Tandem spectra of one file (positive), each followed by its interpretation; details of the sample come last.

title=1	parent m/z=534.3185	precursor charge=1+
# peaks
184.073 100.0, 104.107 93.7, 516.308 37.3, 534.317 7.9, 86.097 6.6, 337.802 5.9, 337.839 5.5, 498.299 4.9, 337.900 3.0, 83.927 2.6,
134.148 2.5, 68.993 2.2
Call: Probably PC 18:2, C26H48NO8P, as [M+H]+. tR 6.4 min.
Assigned peaks: 534.317 C26H49NO8P+ precursor; 516.308 C26H47NO7P+; 498.299 C26H45NO6P+; 184.073 C5H15NO4P+; 104.107 C5H14NO+; 86.097 C5H12N+

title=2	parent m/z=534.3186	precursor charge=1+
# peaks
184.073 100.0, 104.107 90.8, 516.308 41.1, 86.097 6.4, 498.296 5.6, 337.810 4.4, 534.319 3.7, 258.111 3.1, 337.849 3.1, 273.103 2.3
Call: Probably PC 18:2, C26H48NO8P, as [M+H]+. tR 6.5 min.
Assigned peaks: 534.319 C26H49NO8P+ precursor; 516.308 C26H47NO7P+; 498.296 C26H45NO6P+; 184.073 C5H15NO4P+; 104.107 C5H14NO+; 86.097 C5H12N+

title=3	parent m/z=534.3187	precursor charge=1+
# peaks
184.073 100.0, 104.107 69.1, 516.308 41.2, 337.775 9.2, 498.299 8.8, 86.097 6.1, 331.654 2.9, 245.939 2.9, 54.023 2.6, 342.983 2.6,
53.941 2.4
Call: Probably PC 18:2, C26H48NO8P, as [M+H]+. tR 6.5 min.
Assigned peaks: 516.308 C26H47NO7P+; 498.299 C26H45NO6P+; 184.073 C5H15NO4P+; 104.107 C5H14NO+; 86.097 C5H12N+

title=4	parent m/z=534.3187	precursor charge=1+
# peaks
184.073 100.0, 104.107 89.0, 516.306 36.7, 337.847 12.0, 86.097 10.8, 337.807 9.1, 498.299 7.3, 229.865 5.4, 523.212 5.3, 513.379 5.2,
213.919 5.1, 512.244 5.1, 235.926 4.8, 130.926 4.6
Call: Probably PC 18:2, C26H48NO8P, as [M+H]+. A better scan would help confirm this. tR 6.5 min.
Assigned peaks: 498.299 C26H45NO6P+; 184.073 C5H15NO4P+; 104.107 C5H14NO+; 86.097 C5H12N+

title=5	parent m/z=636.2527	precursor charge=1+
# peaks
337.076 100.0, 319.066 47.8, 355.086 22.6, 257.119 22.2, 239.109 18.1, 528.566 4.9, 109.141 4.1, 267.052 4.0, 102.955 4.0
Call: No formula scored well. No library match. tR 6.6 min.

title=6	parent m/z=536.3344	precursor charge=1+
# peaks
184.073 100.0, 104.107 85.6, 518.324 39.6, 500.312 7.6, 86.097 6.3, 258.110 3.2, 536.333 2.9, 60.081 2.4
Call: A weak lead: LPC 18:2;O, C26H50NO8P, [M+H]+. tR 6.7 min.
Assigned peaks: 536.333 C26H51NO8P+ precursor; 518.324 C26H49NO7P+; 500.312 C26H47NO6P+; 184.073 C5H15NO4P+; 104.107 C5H14NO+; 86.097 C5H12N+

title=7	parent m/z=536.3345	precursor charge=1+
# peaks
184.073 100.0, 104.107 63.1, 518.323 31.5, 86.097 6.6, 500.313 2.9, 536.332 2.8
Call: A weak lead: LPC 18:2;O, C26H50NO8P, [M+H]+. tR 6.8 min.
Assigned peaks: 536.332 C26H51NO8P+ precursor; 518.323 C26H49NO7P+; 184.073 C5H15NO4P+; 104.107 C5H14NO+; 86.097 C5H12N+

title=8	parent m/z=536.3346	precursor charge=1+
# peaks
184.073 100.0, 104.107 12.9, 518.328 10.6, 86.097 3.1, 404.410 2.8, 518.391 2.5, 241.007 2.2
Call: A weak lead: LPC 18:2;O, C26H50NO8P, [M+H]+. tR 6.8 min.
Assigned peaks: 184.073 C5H15NO4P+; 104.107 C5H14NO+

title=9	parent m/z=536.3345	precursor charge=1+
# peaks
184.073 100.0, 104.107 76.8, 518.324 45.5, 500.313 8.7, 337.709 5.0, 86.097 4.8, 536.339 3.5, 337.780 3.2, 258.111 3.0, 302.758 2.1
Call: A weak lead: LPC 18:2;O, C26H50NO8P, [M+H]+. tR 6.8 min.
Assigned peaks: 536.339 C26H51NO8P+ precursor; 518.324 C26H49NO7P+; 500.313 C26H47NO6P+; 184.073 C5H15NO4P+; 104.107 C5H14NO+; 86.097 C5H12N+

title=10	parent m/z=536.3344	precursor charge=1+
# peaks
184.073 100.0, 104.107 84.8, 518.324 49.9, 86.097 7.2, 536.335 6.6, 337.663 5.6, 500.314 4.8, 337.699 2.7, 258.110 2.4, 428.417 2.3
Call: A weak lead: LPC 18:2;O, C26H50NO8P, [M+H]+. tR 6.9 min.
Assigned peaks: 536.335 C26H51NO8P+ precursor; 518.324 C26H49NO7P+; 500.314 C26H47NO6P+; 184.073 C5H15NO4P+; 104.107 C5H14NO+; 86.097 C5H12N+

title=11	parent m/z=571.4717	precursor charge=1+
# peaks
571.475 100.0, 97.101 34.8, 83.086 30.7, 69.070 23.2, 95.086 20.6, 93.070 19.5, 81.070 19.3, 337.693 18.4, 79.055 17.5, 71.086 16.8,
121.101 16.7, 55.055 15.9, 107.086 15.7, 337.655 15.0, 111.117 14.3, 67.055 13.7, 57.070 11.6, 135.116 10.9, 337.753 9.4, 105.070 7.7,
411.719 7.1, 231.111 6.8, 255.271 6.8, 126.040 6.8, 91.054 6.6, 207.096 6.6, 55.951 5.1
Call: Ion formula probably C37H63O4+. tR 7.0 min.
Assigned peaks: 571.475 C37H63O4+ precursor; 135.116 C10H15+; 121.101 C9H13+; 111.117 C8H15+; 107.086 C8H11+; 105.070 C8H9+; 97.101 C7H13+; 95.086 C7H11+; 93.070 C7H9+; 91.054 C7H7+; 83.086 C6H11+; 81.070 C6H9+; 79.055 C6H7+; 71.086 C5H11+; 69.070 C5H9+; 67.055 C5H7+; 57.070 C4H9+; 55.055 C4H7+

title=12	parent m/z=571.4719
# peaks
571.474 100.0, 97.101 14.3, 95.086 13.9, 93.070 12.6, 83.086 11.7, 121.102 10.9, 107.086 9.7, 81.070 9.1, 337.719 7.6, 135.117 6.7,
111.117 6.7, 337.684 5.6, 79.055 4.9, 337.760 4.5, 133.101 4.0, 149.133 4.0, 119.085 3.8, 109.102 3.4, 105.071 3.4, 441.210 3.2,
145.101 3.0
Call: Ion formula probably C37H63O4+. tR 7.0 min.
Assigned peaks: 571.474 C37H63O4+ precursor; 149.133 C11H17+; 145.101 C11H13+; 135.117 C10H15+; 133.101 C10H13+; 121.102 C9H13+; 119.085 C9H11+; 111.117 C8H15+; 109.102 C8H13+; 107.086 C8H11+; 105.071 C8H9+; 97.101 C7H13+; 95.086 C7H11+; 93.070 C7H9+; 83.086 C6H11+; 81.070 C6H9+; 79.055 C6H7+

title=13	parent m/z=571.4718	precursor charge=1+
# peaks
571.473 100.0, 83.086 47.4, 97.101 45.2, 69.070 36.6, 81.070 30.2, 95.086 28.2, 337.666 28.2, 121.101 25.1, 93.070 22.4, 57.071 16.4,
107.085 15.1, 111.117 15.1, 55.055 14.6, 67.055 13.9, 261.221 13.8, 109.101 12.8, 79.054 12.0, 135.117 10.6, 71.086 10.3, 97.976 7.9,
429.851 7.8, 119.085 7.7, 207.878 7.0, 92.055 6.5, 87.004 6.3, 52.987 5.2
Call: Ion formula probably C37H63O4+. tR 7.0 min.
Assigned peaks: 571.473 C37H63O4+ precursor; 261.221 C18H29O+; 135.117 C10H15+; 121.101 C9H13+; 119.085 C9H11+; 111.117 C8H15+; 109.101 C8H13+; 107.085 C8H11+; 97.101 C7H13+; 95.086 C7H11+; 93.070 C7H9+; 83.086 C6H11+; 81.070 C6H9+; 79.054 C6H7+; 71.086 C5H11+; 69.070 C5H9+; 67.055 C5H7+; 57.071 C4H9+; 55.055 C4H7+

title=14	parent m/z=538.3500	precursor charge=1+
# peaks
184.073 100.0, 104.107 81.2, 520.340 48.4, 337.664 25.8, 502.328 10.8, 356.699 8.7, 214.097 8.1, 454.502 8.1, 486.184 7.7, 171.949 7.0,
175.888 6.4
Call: Probably LPC 18:1;O, C26H52NO8P, as [M+H]+. tR 7.0 min.
Assigned peaks: 520.340 C26H51NO7P+; 502.328 C26H49NO6P+; 184.073 C5H15NO4P+; 104.107 C5H14NO+

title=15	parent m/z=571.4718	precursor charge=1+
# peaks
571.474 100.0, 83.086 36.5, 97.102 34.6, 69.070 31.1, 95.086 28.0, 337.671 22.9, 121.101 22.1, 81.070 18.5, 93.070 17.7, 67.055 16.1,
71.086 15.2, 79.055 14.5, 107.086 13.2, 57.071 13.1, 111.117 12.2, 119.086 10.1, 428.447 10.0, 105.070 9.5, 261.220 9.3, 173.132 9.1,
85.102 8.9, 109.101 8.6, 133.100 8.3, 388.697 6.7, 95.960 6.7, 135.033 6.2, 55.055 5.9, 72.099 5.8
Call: Ion formula probably C37H63O4+. tR 7.1 min.
Assigned peaks: 571.474 C37H63O4+ precursor; 173.132 C13H17+; 121.101 C9H13+; 119.086 C9H11+; 111.117 C8H15+; 109.101 C8H13+; 107.086 C8H11+; 105.070 C8H9+; 97.102 C7H13+; 95.086 C7H11+; 93.070 C7H9+; 85.102 C6H13+; 83.086 C6H11+; 81.070 C6H9+; 79.055 C6H7+; 71.086 C5H11+; 69.070 C5H9+; 67.055 C5H7+; 57.071 C4H9+; 55.055 C4H7+

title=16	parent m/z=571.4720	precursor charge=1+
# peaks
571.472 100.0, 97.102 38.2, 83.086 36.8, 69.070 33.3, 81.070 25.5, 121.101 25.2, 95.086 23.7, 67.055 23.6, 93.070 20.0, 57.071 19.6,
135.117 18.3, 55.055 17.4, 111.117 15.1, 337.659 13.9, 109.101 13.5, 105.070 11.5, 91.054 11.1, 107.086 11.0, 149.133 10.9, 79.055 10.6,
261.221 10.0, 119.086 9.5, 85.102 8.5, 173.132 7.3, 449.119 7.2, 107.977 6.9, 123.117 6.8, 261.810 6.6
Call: Ion formula probably C37H63O4+. tR 7.1 min.
Assigned peaks: 571.472 C37H63O4+ precursor; 261.221 C18H29O+; 173.132 C13H17+; 149.133 C11H17+; 135.117 C10H15+; 123.117 C9H15+; 121.101 C9H13+; 119.086 C9H11+; 111.117 C8H15+; 109.101 C8H13+; 107.086 C8H11+; 105.070 C8H9+; 97.102 C7H13+; 95.086 C7H11+; 93.070 C7H9+; 91.054 C7H7+; 85.102 C6H13+; 83.086 C6H11+; 81.070 C6H9+; 79.055 C6H7+; 69.070 C5H9+; 67.055 C5H7+; 57.071 C4H9+; 55.055 C4H7+

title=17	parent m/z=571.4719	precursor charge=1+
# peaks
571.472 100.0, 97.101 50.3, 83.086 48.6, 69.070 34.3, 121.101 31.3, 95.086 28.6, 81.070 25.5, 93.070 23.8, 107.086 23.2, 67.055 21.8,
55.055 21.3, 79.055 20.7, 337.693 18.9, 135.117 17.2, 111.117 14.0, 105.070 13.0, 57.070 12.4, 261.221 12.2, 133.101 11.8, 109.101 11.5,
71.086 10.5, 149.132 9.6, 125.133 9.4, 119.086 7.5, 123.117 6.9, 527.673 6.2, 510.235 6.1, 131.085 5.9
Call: Ion formula probably C37H63O4+. tR 7.1 min.
Assigned peaks: 571.472 C37H63O4+ precursor; 261.221 C18H29O+; 149.132 C11H17+; 135.117 C10H15+; 133.101 C10H13+; 131.085 C10H11+; 125.133 C9H17+; 123.117 C9H15+; 121.101 C9H13+; 119.086 C9H11+; 111.117 C8H15+; 109.101 C8H13+; 107.086 C8H11+; 105.070 C8H9+; 97.101 C7H13+; 95.086 C7H11+; 93.070 C7H9+; 83.086 C6H11+; 81.070 C6H9+; 79.055 C6H7+; 71.086 C5H11+; 69.070 C5H9+; 67.055 C5H7+; 57.070 C4H9+; 55.055 C4H7+

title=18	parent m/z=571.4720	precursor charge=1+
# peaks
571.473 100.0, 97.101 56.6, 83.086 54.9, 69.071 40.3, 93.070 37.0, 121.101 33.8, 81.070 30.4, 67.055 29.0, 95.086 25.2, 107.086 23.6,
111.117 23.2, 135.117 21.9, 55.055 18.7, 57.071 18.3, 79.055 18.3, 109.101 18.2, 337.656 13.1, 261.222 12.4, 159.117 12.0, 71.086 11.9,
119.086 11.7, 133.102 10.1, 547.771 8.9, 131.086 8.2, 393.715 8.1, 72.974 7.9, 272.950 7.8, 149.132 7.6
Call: Ion formula probably C37H63O4+. tR 7.1 min.
Assigned peaks: 571.473 C37H63O4+ precursor; 261.222 C18H29O+; 159.117 C12H15+; 149.132 C11H17+; 135.117 C10H15+; 133.102 C10H13+; 131.086 C10H11+; 121.101 C9H13+; 119.086 C9H11+; 111.117 C8H15+; 109.101 C8H13+; 107.086 C8H11+; 97.101 C7H13+; 95.086 C7H11+; 93.070 C7H9+; 83.086 C6H11+; 81.070 C6H9+; 79.055 C6H7+; 71.086 C5H11+; 69.071 C5H9+; 67.055 C5H7+; 57.071 C4H9+; 55.055 C4H7+

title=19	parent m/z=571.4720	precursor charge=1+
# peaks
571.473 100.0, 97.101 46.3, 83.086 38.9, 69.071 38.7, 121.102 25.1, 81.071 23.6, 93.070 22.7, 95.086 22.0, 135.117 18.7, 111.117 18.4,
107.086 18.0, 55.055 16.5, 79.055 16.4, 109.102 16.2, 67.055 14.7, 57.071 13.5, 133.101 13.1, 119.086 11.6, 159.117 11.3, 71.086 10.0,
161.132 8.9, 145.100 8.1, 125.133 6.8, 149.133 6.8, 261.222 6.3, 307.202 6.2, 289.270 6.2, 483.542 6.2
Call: Ion formula probably C37H63O4+. tR 7.1 min.
Assigned peaks: 571.473 C37H63O4+ precursor; 261.222 C18H29O+; 161.132 C12H17+; 159.117 C12H15+; 149.133 C11H17+; 145.100 C11H13+; 135.117 C10H15+; 133.101 C10H13+; 125.133 C9H17+; 121.102 C9H13+; 119.086 C9H11+; 111.117 C8H15+; 109.102 C8H13+; 107.086 C8H11+; 97.101 C7H13+; 95.086 C7H11+; 93.070 C7H9+; 83.086 C6H11+; 81.071 C6H9+; 79.055 C6H7+; 71.086 C5H11+; 69.071 C5H9+; 67.055 C5H7+; 57.071 C4H9+; 55.055 C4H7+

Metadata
Sample origin: Loropetalum chinense
Acquired on: Orbitrap Fusion
Setting: botanical garden, adult live plants
Material: stem
Data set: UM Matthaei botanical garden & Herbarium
Tags: Plant peptides
